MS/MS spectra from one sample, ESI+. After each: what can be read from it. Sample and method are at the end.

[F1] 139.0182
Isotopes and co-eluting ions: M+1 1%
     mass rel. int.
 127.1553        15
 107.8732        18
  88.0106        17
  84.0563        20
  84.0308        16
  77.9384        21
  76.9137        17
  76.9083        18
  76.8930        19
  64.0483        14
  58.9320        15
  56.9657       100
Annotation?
Likely inorganic or metal-containing ion. Eluted at 12.5 min.

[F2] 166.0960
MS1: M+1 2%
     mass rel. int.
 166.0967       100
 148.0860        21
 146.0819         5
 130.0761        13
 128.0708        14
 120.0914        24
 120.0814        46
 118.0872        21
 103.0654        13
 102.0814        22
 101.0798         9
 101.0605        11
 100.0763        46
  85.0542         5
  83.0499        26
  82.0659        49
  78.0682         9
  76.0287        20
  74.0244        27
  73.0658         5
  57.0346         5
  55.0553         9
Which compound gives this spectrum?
Losses from the precursor: H2O to 148.0860, 2 H2O to 130.0761, CH2O2 to 120.0914. Small ions: 118.0872 C5H12NO2+, 101.0605 C5H9O2+, 100.0763 C5H10NO+, 83.0499 C5H7O+, 82.0659 C5H8N+, 73.0658 C4H9O+, 57.0346 C3H5O+, 55.0553 C4H7+. Eluted at 11.0 min.

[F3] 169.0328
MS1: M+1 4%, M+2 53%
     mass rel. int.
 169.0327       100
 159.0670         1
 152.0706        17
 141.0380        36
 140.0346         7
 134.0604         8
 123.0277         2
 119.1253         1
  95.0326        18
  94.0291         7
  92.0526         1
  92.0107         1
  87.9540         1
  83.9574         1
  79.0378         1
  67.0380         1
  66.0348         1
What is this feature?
The ion is C7H6NO4+. The selected precursor is its M+1 isotope peak. Eluted at 12.5 min.

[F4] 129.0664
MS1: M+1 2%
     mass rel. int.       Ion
 129.0661        39 C5H9N2O2+ (precursor)
  83.0611       100 C4H7N2+ (loss of CH2O2)
  56.0504         5 C3H6N+ (loss of C2H3NO2)
Identity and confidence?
Likely formula C5H8N2O2 ([M+H]+, ion C5H9N2O2+). Class: Carboxylic acids and derivatives. Eluted at 11.1 min.

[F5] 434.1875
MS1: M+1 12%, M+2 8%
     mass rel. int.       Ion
 434.1891       100 C17H32N5O4S2+ (precursor)
 417.1609         1 C17H29N4O4S2+ (loss of NH3)
 416.1788         3 C17H30N5O3S2+ (loss of H2O)
 392.1808         2
 374.1689         2 C15H28N5O2S2+ (loss of C2H4O2)
 323.1575         5 C12H27N4O2S2+ (loss of C5H5NO2)
 306.1318         2 C12H24N3O2S2+ (loss of C5H8N2O2)
 300.3260         3
 257.1973         1 C12H25N4O2+ (loss of C5H7NO2S2)
 235.0569         1
 201.0693         4
 169.0973         6 C8H13N2O2+
 127.0867         6 C6H11N2O+
 112.1127         2 C7H14N+
 112.0398         2 C5H6NO2+
 107.9942         2 C2H6NS2+
  99.0559         3 C4H7N2O+
  84.0815         4 C5H10N+
  74.0067         3 C2H4NS+
  72.0816         7 C4H10N+
  70.0659         3  C4H8N+
  58.0659         2  C3H8N+
Best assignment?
Likely formula C17H31N5O4S2 ([M+H]+, ion C17H32N5O4S2+). Eluted at 11.8 min.

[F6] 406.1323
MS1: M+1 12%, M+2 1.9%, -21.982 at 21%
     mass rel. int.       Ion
 406.1322       100 C14H25NNaO11+ (precursor)
 300.3524         2
 244.0790         2 C8H15NNaO6+ (loss of C6H10O5)
 226.0691         3 C8H13NNaO5+ (loss of C6H12O6)
 203.0518         2 C6H12NaO6+
Which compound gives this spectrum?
[M+Na]+ of C14H25NO11; probably Glycan Lacto-N-biose, CC(=O)NC1C(O)OC(CO)C(O)C1OC1OC(CO)C(O)C(O)C1O or a near isomer. Class: Organooxygen compounds. Eluted at 10.8 min.
Possible structures for C14H25NO11 [M+Na]+ (probability): Glycan Lacto-N-biose, CC(=O)NC1C(O)OC(CO)C(O)C1OC1OC(CO)C(O)C(O)C1O (13%); alpha-GlcpNAc-(1->1)-Glcp, CC(=O)NC1C(OC2OC(CO)C(O)C(O)C2O)OC(CO)C(O)C1O (7%); beta-GalNAc-(1->4)-Gal, CC(=O)NC1C(OC2C(CO)OC(O)C(O)C2O)OC(CO)C(O)C1O (6%); GlcNAcbeta1-3Galbeta, CC(=O)NC1C(OC2C(O)C(O)OC(CO)C2O)OC(CO)C(O)C1O (5%); CC(=O)NC1C(CO)OC(O)C(O)C1OC1OC(CO)C(O)C(O)C1O (3%); not listed (66%)

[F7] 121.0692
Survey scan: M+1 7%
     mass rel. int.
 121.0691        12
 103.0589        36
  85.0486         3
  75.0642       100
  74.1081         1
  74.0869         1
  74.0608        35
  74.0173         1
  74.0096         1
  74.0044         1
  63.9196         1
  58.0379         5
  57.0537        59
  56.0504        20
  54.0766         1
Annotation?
Best ion formula, uncertain: C4H10NO3+. The selected precursor is its M+1 isotope peak. Eluted at 10.8 min.

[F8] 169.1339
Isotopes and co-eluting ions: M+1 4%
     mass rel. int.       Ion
 169.1337       100 C9H17N2O+ (precursor)
 152.0708        11
 151.0487         1
 134.0604         4
 126.0919         1 C7H12NO+ (loss of C2H5N)
 124.0765         1 C7H10NO+ (loss of C2H7N)
 112.0747         1
 107.8821         1
 100.0763         8 C5H10NO+ (loss of C4H7N)
  94.0655         1 C6H8N+ (loss of C3H9NO)
  92.9781         1
  86.0606         1 C4H8NO+ (loss of C5H9N)
  84.0814         1 C5H10N+ (loss of C4H7NO)
  82.0659         4 C5H8N+ (loss of C4H9NO)
  80.9936         1
  80.9196         1
  70.0660         3 C4H8N+ (loss of C5H9NO)
  68.0506         1
  58.9374         1
  58.0660         4 C3H8N+ (loss of C6H9NO)
What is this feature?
Best ion formula, uncertain: C9H17N2O+. Eluted at 11.7 min.

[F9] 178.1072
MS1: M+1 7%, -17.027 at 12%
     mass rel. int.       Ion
 178.1091         3 C7H16NO4+ (precursor)
 161.0813       100 C7H13O4+ (loss of NH3)
 160.0805         2
 118.0762         2
 115.0864         5
 115.0761         9 C6H11O2+ (loss of CH5NO2)
 114.0747         2
 113.0712        15
 107.8771         2
  92.9616         2
  80.9575         2
  80.9522         2
  77.9403         3
  72.0727         7
  71.0690        11
  70.0660        44 C4H8N+ (loss of C3H8O4)
  58.9335         2
What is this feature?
Likely formula C7H15NO4 ([M+H]+, ion C7H16NO4+). Eluted at 12.4 min.

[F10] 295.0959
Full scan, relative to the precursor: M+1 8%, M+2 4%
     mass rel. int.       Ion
 295.0962        45 C10H19N2O6S+ (precursor)
 278.0703         2
 277.0859         2
 232.0639         6 C9H14NO4S+ (loss of CH5NO2)
 231.0981         9 C9H15N2O5+ (loss of CH4OS)
 213.0877         1
 185.0921         2
 168.0657         7 C8H10NO3+ (loss of C2H9NO3S)
 166.0535       100 C5H12NO3S+ (loss of C5H7NO3)
 149.0269        10 C5H9O3S+ (loss of C5H10N2O3)
 140.0344         2
 131.0163         2
 130.0500         4
 121.0765         2
 109.0763         2
 102.0554         7 C4H8NO2+ (loss of C6H11NO4S)
  84.0452        15 C4H6NO+
  75.0271        18  C3H7S+
  74.0245        27 C2H4NO2+
  56.0504        19  C3H6N+
What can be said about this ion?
Tentatively gamma-Glutamyl-methionine sulfoxide, C[S+]([O-])CCC(NC(=O)CCC(N)C(=O)O)C(=O)O (C10H18N2O6S, [M+H]+). Class: Carboxylic acids and derivatives. Eluted at 11.3 min.
Possible structures for C10H18N2O6S [M+H]+ (probability): gamma-Glutamyl-methionine sulfoxide, C[S+]([O-])CCC(NC(=O)CCC(N)C(=O)O)C(=O)O (55%); C[S+]([O-])CCC(NC(=O)C(N)CCC(=O)O)C(=O)O (4%); not listed (41%)

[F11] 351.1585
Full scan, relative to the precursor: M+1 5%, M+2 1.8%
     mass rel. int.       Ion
 351.1597       100 C14H27N2O6S+ (precursor)
 300.3345         1
 290.1432         1
 275.0603         1
 264.1277         1
 230.1392         1
 216.1225         1
 205.0694         1
 203.0376         1
 171.0653        23 C8H11O4+ (loss of C6H16N2O2S)
 144.1020         4 C7H14NO2+
 130.0864         2 C6H12NO2+
  85.0291        47 C4H5O2+
  84.0813         2 C5H10N+
  69.0343         4  C4H5O+
  60.0817         6 C3H10N+
  58.9959         1
  58.0659         1
  57.0345         2
Identity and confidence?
Best ion formula, uncertain: C14H27N2O6S+. Eluted at 10.5 min.
Possible structures for C14H26N2O6S [M+H]+ (probability): CC(CC(=O)OC(CC(=O)[O-])C[N+](C)(C)C)SCC(N)C(=O)O (in silico) (12%); not listed (88%)

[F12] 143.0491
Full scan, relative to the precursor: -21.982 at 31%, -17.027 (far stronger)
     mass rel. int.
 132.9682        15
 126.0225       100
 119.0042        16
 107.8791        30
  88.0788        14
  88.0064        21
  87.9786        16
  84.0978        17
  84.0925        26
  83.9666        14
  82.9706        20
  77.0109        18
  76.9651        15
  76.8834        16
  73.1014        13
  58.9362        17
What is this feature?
Losses from the precursor: NH3 to 126.0225. Eluted at 11.5 min.

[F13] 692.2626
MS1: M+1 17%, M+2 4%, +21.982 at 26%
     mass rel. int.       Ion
 692.2599        12 C26H46NO20+ (precursor)
 546.2036        14 C20H36NO16+ (loss of C6H10O4)
 512.1980        20 C20H34NO14+ (loss of C6H12O6)
 366.1397        20 C14H24NO10+
 350.1448        13 C14H24NO9+
 300.3416         7
 204.0870       100 C8H14NO5+
 186.0763        36 C8H12NO4+
 168.0657         9 C8H10NO3+
 144.0657        19 C6H10NO3+
 138.0551        20 C7H8NO2+
 126.0553        45 C6H8NO2+
 109.0290         3
  98.0607         9 C5H8NO+
  97.0290         5 C5H5O2+
  96.0450        17 C5H6NO+
  84.0452        40 C4H6NO+
  81.0342         4
  80.0502         3
  70.0659         4
  69.0343         4  C4H5O+
  60.0453         7 C2H6NO+
What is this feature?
Tentatively alpha-Galp-(1->4)-[alpha-Fucp-(1->2)]-Galp-(1->4)-GlcpNAc, CC(=O)NC1C(O)OC(CO)C(OC2OC(CO)C(OC3OC(CO)C(O)C(O)C3O)C(O)C2OC2OC(C)C(O)C(O)C2O)C1O or a related isomer (C26H45NO20, [M+H]+). Class: Organooxygen compounds. Eluted at 12.9 min.

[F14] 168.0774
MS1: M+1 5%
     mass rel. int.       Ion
 168.0771        93 C7H10N3O2+ (precursor)
 152.9583         1
 152.9442         1
 150.0552         2
 138.0553         3
 124.0874         9 C6H10N3+ (loss of CO2)
 107.0612         2
  96.0450         1
  95.0610       100 C5H7N2+ (loss of C2H3NO2)
  81.0455         3
  80.0502         1
  77.9456         1
  68.0503         2
What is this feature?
[M+H]+ of C7H9N3O2, probably Spinacine, O=C(O)C1Cc2[nH]cnc2CN1. Class: Carboxylic acids and derivatives. Eluted at 10.3 min.
Possible structures for C7H9N3O2 [M+H]+ (probability): Spinacine, O=C(O)C1Cc2[nH]cnc2CN1 (86%); not listed (14%)

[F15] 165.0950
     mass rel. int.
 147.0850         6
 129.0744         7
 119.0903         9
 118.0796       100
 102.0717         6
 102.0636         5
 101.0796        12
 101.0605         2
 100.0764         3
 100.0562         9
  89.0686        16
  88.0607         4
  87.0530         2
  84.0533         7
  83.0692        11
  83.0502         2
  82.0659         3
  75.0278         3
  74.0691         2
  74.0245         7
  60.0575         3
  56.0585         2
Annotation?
The ion is C6H14NO4+. The selected precursor is its M+1 isotope peak. The spectrum may be mixed. Eluted at 10.9 min.

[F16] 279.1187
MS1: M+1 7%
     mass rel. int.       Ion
 211.0152         2
 190.0711       100 C7H12NO5+ (loss of C3H7NO2)
 172.0606        62 C7H10NO4+ (loss of C3H9NO3)
 149.0231         8 C8H5O3+ (loss of C2H14N2O4)
 148.0604        11 C5H10NO4+ (loss of C5H9NO3)
 144.0661         9 C6H10NO3+ (loss of C4H9NO4)
 131.9821         1
 130.0501        57 C5H8NO3+ (loss of C5H11NO4)
 126.0550         9 C6H8NO2+ (loss of C4H11NO5)
 102.0557         7 C4H8NO2+ (loss of C6H11NO5)
 101.0241         4 C4H5O3+ (loss of C6H14N2O4)
  92.9029         2
  92.8743         1
  90.0556        40 C3H8NO2+ (loss of C7H11NO5)
  84.0451        37 C4H6NO+ (loss of C6H13NO6)
  80.9265         2
  80.9200         1
  80.9139         1
  80.8680         1
  73.0293         2
  56.0505         1
  55.0186         3
Identity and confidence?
Best ion formula, uncertain: C10H19N2O7+. Class: Carboxylic acids and derivatives. Eluted at 11.3 min.

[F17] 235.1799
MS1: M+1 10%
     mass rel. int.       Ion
 235.1809        46 C14H23N2O+ (precursor)
  86.0972       100 C5H12N+ (loss of C9H11NO)
  58.0661         6 C3H8N+ (loss of C11H15NO)
Best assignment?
Likely formula C14H22N2O ([M+H]+, ion C14H23N2O+). Eluted at 11.6 min.

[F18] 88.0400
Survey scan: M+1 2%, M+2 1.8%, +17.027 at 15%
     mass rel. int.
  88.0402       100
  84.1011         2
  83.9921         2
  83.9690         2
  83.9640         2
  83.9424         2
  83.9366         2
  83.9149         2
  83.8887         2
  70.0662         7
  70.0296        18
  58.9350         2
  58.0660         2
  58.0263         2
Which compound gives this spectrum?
Losses from the precursor: H2O to 70.0296. Small ions: 70.0296 C3H4NO+. Eluted at 12.0 min.

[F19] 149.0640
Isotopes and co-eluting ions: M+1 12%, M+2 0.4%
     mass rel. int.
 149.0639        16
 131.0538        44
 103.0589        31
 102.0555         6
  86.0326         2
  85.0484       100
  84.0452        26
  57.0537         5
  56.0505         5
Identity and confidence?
The ion is C5H10NO4+. The selected precursor is its M+1 isotope peak. Eluted at 11.6 min.

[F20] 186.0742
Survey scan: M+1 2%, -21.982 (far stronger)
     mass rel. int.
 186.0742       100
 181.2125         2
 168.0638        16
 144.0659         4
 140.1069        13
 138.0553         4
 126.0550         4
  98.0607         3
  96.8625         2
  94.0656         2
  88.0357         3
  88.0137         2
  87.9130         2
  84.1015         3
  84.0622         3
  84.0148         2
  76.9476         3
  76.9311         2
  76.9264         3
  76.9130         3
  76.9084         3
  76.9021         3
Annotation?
Best ion formula, uncertain: C6H13NNaO4+. Eluted at 11.0 min.

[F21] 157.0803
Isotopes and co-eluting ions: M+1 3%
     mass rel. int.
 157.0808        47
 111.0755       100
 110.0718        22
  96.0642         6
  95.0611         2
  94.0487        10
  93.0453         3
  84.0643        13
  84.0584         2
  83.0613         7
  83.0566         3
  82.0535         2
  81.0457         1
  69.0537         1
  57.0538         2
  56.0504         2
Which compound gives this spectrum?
The ion is C6H10N3O2+. The selected precursor is its M+1 isotope peak. Eluted at 10.9 min.

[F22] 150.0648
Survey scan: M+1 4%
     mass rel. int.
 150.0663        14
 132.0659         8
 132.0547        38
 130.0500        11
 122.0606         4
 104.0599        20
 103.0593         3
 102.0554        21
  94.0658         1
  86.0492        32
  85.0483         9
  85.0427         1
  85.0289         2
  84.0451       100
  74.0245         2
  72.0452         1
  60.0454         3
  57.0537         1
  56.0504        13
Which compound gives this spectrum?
Losses from the precursor: H2O to 132.0547, CH2O2 to 104.0599, CH2O2 + H2O to 86.0492. Small ions: 102.0554 C4H8NO2+, 84.0451 C4H6NO+, 56.0504 C3H6N+. Commonly read as 84.0451 (glutamate or glutamine fragment), though other structures fit. Eluted at 11.7 min.

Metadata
Organism: Homo sapiens
Mass spectrometer: Thermo Q Exactive HF hybrid Orbitrap
Study design: Global polar stool metabolomics in children at high risk of peanut allergy, comparing those who developed peanut allergy with those who stayed tolerant. Stool was sampled in infancy and again in mid-childhood from the same children.
This injection: material: feces; time: infancy; clinical group: peanut allergic; chromatography: HILIC; SeQuant ZIC-pHILIC (150 x 2.1 mm,5um); allergic infant: Allergic infant
Title: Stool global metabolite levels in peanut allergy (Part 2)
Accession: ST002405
